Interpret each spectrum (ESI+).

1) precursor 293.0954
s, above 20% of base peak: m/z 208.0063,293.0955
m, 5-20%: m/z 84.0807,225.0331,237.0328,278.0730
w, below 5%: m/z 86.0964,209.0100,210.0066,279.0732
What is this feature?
Tentative composition C14H17N2O3S+. Confidence 0.72. RT 4.7 min.
Peaks: 84.0807 C5H10N+ | 86.0964 C5H12N+ | 208.0063 C9H6NO3S+ (C5H11N lost) | 225.0331 C9H9N2O3S+ (C5H8 lost) | 237.0328 C10H9N2O3S+ (C4H8 lost) | 293.0955 precursor

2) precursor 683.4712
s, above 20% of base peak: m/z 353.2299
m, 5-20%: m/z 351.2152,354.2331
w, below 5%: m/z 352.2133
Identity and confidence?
Tentative composition C36H68NaO10+. Confidence 0.52. RT 7.9 min.
Peaks: 353.2299 C18H34NaO5+

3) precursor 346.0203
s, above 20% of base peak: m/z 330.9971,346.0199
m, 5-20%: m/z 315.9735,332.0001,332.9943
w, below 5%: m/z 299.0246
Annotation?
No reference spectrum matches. Formula candidates: C16H12NO4S2+, score 0.14. RT 9.7 min.

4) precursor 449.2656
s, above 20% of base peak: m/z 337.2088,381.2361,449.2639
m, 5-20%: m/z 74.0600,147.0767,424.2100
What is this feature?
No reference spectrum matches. No formula scored well. By mass alone: 147.0767 C5H11N2O3+, 74.0600 C3H8NO+. RT 9.8 min.

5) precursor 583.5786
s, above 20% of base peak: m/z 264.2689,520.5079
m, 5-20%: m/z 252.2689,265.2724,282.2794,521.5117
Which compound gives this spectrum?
Tentatively the lipid Cer 36:1;O2 (C36H71NO3, [M+NH4]+). Confidence 0.61. RT 21.2 min.
Peaks: 252.2689 C17H34N+ | 264.2689 C18H34N+ | 282.2794 C18H36NO+ | 520.5079 C34H66NO2+ (C2H9NO lost)

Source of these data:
Organism or sample type: Burkholderia cenocepacia
Instrument: impact II
Sample: medium: synthetic CF sputum medium (SCFM2); strain: K56-2; method: positive mode, impact II; genotype: hmgA mutant (pyomelanin-producing)
Data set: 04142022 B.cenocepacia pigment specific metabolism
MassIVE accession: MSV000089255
